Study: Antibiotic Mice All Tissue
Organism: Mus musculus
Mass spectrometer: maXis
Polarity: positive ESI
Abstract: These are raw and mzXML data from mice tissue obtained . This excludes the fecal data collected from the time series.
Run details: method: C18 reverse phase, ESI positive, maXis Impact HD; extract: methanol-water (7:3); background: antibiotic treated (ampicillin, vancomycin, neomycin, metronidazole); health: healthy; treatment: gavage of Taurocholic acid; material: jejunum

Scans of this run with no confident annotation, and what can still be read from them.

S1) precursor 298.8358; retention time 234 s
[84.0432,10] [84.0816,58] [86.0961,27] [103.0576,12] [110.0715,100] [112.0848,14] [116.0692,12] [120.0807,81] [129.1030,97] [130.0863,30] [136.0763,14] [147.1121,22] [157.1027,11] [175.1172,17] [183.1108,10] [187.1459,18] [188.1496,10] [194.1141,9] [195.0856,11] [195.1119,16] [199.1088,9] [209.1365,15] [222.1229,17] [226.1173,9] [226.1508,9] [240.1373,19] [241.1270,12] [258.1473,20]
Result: Fragments with one fitting formula: 86.0961 C5H12N+, 84.0816 C5H10N+. Formula: undetermined. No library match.

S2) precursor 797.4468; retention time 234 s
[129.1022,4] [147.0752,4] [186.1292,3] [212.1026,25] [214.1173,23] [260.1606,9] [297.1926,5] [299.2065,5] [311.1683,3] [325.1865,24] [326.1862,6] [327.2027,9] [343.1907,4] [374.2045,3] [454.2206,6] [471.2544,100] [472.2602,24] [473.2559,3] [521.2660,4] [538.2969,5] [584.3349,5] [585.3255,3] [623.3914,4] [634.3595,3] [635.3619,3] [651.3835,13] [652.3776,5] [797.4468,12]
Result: Tentative composition C35H61N10O11+. Estimated probability 0.75.
Annotated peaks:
797.4468 precursor
297.1926 C14H25N4O3+
214.1173 C9H16N3O3+
212.1026 C9H14N3O3+
147.0752 C5H11N2O3+

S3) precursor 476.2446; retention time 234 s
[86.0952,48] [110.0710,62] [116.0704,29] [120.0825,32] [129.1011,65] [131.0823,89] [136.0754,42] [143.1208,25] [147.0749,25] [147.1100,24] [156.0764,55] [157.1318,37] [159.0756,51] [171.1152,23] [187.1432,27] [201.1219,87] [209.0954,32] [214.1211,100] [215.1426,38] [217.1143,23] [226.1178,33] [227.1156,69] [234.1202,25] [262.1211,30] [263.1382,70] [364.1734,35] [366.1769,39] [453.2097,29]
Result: Fragments with one fitting formula: 159.0756 C6H11N2O3+, 147.0749 C5H11N2O3+, 116.0704 C5H10NO2+, 86.0952 C5H12N+. Formula: undetermined. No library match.
